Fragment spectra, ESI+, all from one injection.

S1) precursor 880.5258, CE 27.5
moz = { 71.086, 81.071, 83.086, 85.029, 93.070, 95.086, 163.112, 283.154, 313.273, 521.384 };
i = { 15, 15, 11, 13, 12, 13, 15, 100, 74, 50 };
annotation = ["C5H11+", "C6H9+", "C6H11+", "C4H5O2+", "C7H9+", "C7H11+", "C11H15O+", "C15H23O5+", "C19H37O3+", "C31H53O6+"]
Annotation: Ion C43H78NO17+, likely [M+NH4]+ of C43H74O17; structure open. (p = 0.77).

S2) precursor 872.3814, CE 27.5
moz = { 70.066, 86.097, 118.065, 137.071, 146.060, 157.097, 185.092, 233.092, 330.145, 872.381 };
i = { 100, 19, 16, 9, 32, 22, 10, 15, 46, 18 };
annotation = ["C4H8N+", "C5H12N+", "C8H8N+", "C7H9N2O+", "C9H8NO+", "C7H13N2O2+", "C8H13N2O3+", "C12H13N2O3+", "C17H20N3O4+", "precursor"]
Annotation: Tentative composition C44H54N7O12+. (p = 0.79).

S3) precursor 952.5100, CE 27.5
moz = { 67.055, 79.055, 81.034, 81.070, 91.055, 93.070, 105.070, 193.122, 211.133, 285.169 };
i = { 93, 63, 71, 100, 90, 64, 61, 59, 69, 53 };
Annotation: By mass alone: 105.070 C8H9+, 93.070 C7H9+, 91.055 C7H7+, 81.070 C6H9+, 81.034 C5H5O+, 79.055 C6H7+. Often a marker: 91.055 (benzyl or tropylium); isomers are possible.

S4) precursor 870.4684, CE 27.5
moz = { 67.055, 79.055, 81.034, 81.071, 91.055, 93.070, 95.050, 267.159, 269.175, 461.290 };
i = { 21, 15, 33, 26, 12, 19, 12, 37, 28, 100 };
annotation = ["C5H7+", "C6H7+", "C5H5O+", "C6H9+", "C7H7+", "C7H9+", "C6H7O+", "C15H23O4+", "C15H25O4+", "C27H41O6+"]
Annotation: Ion C40H72NO19+, likely [M+NH4]+ of C40H68O19; structure open. (p = 0.75).

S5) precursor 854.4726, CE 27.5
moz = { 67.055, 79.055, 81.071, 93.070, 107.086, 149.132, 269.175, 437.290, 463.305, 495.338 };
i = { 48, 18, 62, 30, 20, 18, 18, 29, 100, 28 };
annotation = ["C5H7+", "C6H7+", "C6H9+", "C7H9+", "C8H11+", "C11H17+", "C15H25O4+", "C25H41O6+", "C27H43O6+", ""]
Annotation: Ion C40H72NO18+, likely [M+NH4]+ of C40H68O18; structure open. (p = 0.77).

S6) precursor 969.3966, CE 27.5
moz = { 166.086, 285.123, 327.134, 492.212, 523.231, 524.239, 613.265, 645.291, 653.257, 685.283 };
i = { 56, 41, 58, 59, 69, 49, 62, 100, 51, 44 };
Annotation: Losses from the precursor: C12H20O10 to 645.291.

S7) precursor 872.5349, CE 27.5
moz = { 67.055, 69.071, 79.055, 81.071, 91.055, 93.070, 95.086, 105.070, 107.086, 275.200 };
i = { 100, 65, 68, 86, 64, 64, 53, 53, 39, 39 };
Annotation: By mass alone: 107.086 C8H11+, 105.070 C8H9+, 95.086 C7H11+, 93.070 C7H9+, 91.055 C7H7+, 81.071 C6H9+, 79.055 C6H7+. Often a marker: 91.055 (benzyl or tropylium); isomers are possible.

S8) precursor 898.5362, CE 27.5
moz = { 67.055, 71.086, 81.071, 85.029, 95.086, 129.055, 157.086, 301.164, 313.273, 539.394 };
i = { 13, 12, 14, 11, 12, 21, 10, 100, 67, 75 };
annotation = ["C5H7+", "C5H11+", "C6H9+", "C4H5O2+", "C7H11+", "C6H9O3+", "C8H13O3+", "C15H25O6+", "C19H37O3+", "C31H55O7+"]
Annotation: Ion C43H80NO18+, likely [M+NH4]+ of C43H76O18; structure open. (p = 0.90).

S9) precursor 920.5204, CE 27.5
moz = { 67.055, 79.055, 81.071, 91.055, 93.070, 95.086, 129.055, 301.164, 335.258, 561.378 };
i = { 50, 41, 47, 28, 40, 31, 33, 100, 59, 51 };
annotation = ["C5H7+", "C6H7+", "C6H9+", "C7H7+", "C7H9+", "C7H11+", "C6H9O3+", "C15H25O6+", "C21H35O3+", "C33H53O7+"]
Annotation: Tentative composition C45H78NO18+. (p = 0.63).

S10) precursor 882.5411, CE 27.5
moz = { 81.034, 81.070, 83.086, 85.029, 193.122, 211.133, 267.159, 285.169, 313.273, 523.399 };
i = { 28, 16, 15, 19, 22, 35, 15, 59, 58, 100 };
annotation = ["C5H5O+", "C6H9+", "C6H11+", "C4H5O2+", "C12H17O2+", "C12H19O3+", "C15H23O4+", "C15H25O5+", "C19H37O3+", "C31H55O6+"]
Annotation: Ion C43H80NO17+, likely [M+NH4]+ of C43H76O17; structure open. (p = 0.81).

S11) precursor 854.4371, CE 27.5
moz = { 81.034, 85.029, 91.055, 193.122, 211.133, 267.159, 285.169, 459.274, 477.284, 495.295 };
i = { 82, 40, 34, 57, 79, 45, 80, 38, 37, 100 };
annotation = ["C5H5O+", "C4H5O2+", "C7H7+", "C12H17O2+", "C12H19O3+", "C15H23O4+", "C15H25O5+", "C27H39O6+", "C27H41O7+", "C27H43O8+"]
Annotation: Tentative composition C39H68NO19+. (p = 0.63).

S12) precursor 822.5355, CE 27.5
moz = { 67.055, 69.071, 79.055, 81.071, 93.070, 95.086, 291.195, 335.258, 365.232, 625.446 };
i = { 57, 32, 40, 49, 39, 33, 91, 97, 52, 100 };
annotation = ["C5H7+", "C5H9+", "C6H7+", "C6H9+", "C7H9+", "C7H11+", "C18H27O3+", "C21H35O3+", "C21H33O5+", "C39H61O6+"]
Annotation: Ion C45H76NO12+, likely [M+NH4]+ of C45H72O12; structure open. (p = 0.74).

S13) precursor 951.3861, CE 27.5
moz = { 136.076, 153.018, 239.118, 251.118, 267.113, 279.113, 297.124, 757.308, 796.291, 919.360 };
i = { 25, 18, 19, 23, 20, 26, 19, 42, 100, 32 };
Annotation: Losses from the precursor: CH4O to 919.360. By mass alone: 136.076 C8H10NO+. Often a marker: 136.076 (tyrosine immonium); isomers are possible.

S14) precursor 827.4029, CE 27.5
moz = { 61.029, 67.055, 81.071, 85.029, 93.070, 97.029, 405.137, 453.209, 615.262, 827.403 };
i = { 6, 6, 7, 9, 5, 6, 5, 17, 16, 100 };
annotation = ["C2H5O2+", "C5H7+", "C6H9+", "C4H5O2+", "C7H9+", "C5H5O2+", "C15H26NaO11+", "C21H34NaO9+", "C27H44NaO14+", "precursor"]
Annotation: Tentative composition C39H64NaO17+. (p = 0.61).

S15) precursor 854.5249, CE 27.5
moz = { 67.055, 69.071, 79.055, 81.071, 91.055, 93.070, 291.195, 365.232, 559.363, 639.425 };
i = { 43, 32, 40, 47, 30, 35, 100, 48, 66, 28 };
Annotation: By mass alone: 93.070 C7H9+, 91.055 C7H7+, 81.071 C6H9+, 79.055 C6H7+. Often a marker: 91.055 (benzyl or tropylium); isomers are possible.

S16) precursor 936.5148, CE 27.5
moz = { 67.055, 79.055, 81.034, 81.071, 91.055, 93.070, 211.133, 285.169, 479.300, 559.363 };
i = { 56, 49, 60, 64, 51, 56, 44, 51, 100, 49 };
annotation = ["C5H7+", "C6H7+", "C5H5O+", "C6H9+", "C7H7+", "C7H9+", "C12H19O3+", "C15H25O5+", "C27H43O7+", "C33H51O7+"]
Annotation: Tentative composition C45H78NO19+. (p = 0.63).

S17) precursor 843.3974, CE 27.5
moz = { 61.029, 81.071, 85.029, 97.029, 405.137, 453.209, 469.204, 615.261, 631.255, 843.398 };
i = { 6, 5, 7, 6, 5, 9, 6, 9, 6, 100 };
annotation = ["C2H5O2+", "C6H9+", "C4H5O2+", "C5H5O2+", "C15H26NaO11+", "C21H34NaO9+", "C21H34NaO10+", "", "", "precursor"]
Annotation: Ion C39H64NaO18+, likely [M+Na]+ of C39H64O18; structure open. (p = 0.80).

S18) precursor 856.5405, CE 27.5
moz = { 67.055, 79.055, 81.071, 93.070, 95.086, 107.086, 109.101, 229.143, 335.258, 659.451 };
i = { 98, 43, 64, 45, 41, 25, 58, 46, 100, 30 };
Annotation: By mass alone: 109.101 C8H13+, 107.086 C8H11+, 95.086 C7H11+, 93.070 C7H9+, 81.071 C6H9+, 79.055 C6H7+.

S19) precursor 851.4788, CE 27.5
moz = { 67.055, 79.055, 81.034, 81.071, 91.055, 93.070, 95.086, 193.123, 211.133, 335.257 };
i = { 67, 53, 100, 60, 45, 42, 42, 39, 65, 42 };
annotation = ["C5H7+", "C6H7+", "C5H5O+", "C6H9+", "C7H7+", "C7H9+", "C7H11+", "C12H17O2+", "C12H19O3+", "C21H35O3+"]
Annotation: Tentative composition C45H71O15+. (p = 0.63).

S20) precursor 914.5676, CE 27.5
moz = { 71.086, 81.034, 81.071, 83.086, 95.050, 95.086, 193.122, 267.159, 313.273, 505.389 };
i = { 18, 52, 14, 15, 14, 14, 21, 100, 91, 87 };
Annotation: By mass alone: 95.086 C7H11+, 95.050 C6H7O+, 83.086 C6H11+, 81.034 C5H5O+.

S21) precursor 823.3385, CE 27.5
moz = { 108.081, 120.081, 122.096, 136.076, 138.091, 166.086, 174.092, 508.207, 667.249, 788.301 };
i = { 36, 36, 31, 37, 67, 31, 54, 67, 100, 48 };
annotation = ["C7H10N+", "C8H10N+", "C8H12N+", "C8H10NO+", "C8H12NO+", "C9H12NO2+", "C11H12NO+", "C27H30N3O7+", "C34H39N2O12+", "C41H46N3O13+"]
Annotation: Tentative composition C41H51N4O14+. (p = 0.67).

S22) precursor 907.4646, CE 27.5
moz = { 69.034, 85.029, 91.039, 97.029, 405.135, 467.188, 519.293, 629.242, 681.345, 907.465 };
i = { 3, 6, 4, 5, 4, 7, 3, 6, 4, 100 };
annotation = ["C4H5O+", "C4H5O2+", "C3H7O3+", "C5H5O2+", "", "C21H32NaO10+", "C27H44NaO8+", "C27H42NaO15+", "C33H54NaO13+", "precursor"]
Annotation: Ion C45H72NaO17+, likely [M+Na]+ of C45H72O17; structure open. (p = 0.85).

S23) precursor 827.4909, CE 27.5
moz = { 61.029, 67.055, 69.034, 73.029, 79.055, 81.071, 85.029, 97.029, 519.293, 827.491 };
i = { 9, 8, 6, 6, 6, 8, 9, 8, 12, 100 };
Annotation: By mass alone: 97.029 C5H5O2+, 85.029 C4H5O2+, 81.071 C6H9+.

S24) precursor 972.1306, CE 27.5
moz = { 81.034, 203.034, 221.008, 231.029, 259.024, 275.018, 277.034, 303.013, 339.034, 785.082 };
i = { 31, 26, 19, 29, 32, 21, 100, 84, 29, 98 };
annotation = ["C5H5O+", "C11H7O4+", "", "C12H7O5+", "C13H7O6+", "C13H7O7+", "C13H9O7+", "", "C14H11O10+", "C34H25O22+"]
Annotation: [M+NH4]+ of C41H30O27; a weak lead is O=C(O)CC1C(=O)Oc2c(O)c(O)cc3c2C1C(O)C(=O)OC1C2COC(=O)c4cc(O)c(O)c(O)c4-c4c(cc(O)c(O)c4O)C(=O)OC1C(OC3=O)C(OC(=O)c1cc(O)c(O)c(O)c1)O2 or something close to it. (p = 0.53).
Possible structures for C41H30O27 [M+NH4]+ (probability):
Chebulagic acid, O=C(O)CC1C(=O)OC2C3COC(=O)c4cc(O)c(O)c(O)c4-c4c(cc(O)c(O)c4O)C(=O)OC2C(OC(=O)c2cc(O)c(O)c4c2C1C(O)C(=O)O4)C(OC(=O)c1cc(O)c(O)c(O)c1)O3 (30%)
O=COCC1C(=O)OC2C3COC(=O)c4cc(O)c(O)c(O)c4-c4c(cc(O)c(O)c4O)C(=O)OC2C(OC(=O)c2cc(O)c(O)c4c2C1C(O)C(=O)O4)C(OC(=O)c1cc(O)c(O)c(O)c1)O3 (7%)
O=C(O)CC1C(=O)OC2C3COC(=O)c4cc(c(O)c(O)c4O)-c4c(cc(O)c(O)c4O)C(=O)OC2C(OC(=O)c2cc(O)c(O)c4c2C1C(O)C(=O)O4)C(OC(=O)c1cc(O)c(O)c(O)c1)O3 (7%)
O=C(O)CC1C(=O)OC2C3COC(=O)c4cc(O)c(O)c(O)c4-c4c(cc(O)c(O)c4O)C(=O)OC2C(OC(=O)c2cc(O)c(O)c4c2C1C(C(=O)O)O4)C(OC(=O)c1cc(O)c(O)c(O)c1)O3 (7%)
O=C(O)CC1C(=O)Oc2c(O)c(O)cc3c2C1C(O)C(=O)OC1C2COC(=O)c4cc(O)c(O)c(O)c4-c4c(cc(O)c(O)c4O)C(=O)OC1C(OC3=O)C(OC(=O)c1cc(O)c(O)c(O)c1)O2 (7%)
not listed (42%)

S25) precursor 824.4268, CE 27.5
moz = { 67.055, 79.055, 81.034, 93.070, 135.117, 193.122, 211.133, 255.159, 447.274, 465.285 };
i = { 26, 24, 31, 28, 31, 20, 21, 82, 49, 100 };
annotation = ["C5H7+", "C6H7+", "C5H5O+", "C7H9+", "C10H15+", "C12H17O2+", "C12H19O3+", "C14H23O4+", "C26H39O6+", "C26H41O7+"]
Annotation: Ion C38H66NO18+, likely [M+NH4]+ of C38H62O18; structure open. (p = 0.86).

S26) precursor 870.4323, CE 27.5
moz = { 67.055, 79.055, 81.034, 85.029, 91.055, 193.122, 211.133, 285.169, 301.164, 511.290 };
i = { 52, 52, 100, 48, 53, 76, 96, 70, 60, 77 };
annotation = ["C5H7+", "C6H7+", "C5H5O+", "C4H5O2+", "C7H7+", "C12H17O2+", "C12H19O3+", "C15H25O5+", "C15H25O6+", "C27H43O9+"]
Annotation: Tentative composition C39H68NO20+.

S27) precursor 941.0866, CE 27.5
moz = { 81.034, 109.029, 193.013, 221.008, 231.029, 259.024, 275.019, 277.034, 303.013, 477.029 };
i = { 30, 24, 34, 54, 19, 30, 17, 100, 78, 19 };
annotation = ["C5H5O+", "C6H5O2+", "C9H5O5+", "", "C12H7O5+", "C13H7O6+", "C13H7O7+", "C13H9O7+", "", "C20H13O14+"]
Annotation: Ion C40H29O27+, likely [M+H]+ of C40H28O27; structure open. (p = 0.77).

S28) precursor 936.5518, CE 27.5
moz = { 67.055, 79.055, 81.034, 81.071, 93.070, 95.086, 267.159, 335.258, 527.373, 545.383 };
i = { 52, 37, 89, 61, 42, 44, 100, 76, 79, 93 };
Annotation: By mass alone: 95.086 C7H11+, 93.070 C7H9+, 81.071 C6H9+, 81.034 C5H5O+, 79.055 C6H7+.

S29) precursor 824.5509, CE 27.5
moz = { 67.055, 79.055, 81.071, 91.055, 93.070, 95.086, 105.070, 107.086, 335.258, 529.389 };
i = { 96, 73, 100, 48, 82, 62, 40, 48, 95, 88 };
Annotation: By mass alone: 107.086 C8H11+, 105.070 C8H9+, 95.086 C7H11+, 93.070 C7H9+, 91.055 C7H7+, 81.071 C6H9+, 79.055 C6H7+. Often a marker: 91.055 (benzyl or tropylium); isomers are possible.

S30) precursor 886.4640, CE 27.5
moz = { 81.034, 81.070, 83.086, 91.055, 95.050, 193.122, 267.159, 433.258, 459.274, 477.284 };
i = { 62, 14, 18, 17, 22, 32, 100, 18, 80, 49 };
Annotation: By mass alone: 95.050 C6H7O+, 91.055 C7H7+, 83.086 C6H11+, 81.070 C6H9+, 81.034 C5H5O+. Often a marker: 91.055 (benzyl or tropylium); isomers are possible.

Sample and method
Source given for the study: Vernicia fordii
Acquired on: Q Exactive
Title: Reference metabolome of Vernicia fordii, several tissues, redundant spectra removed
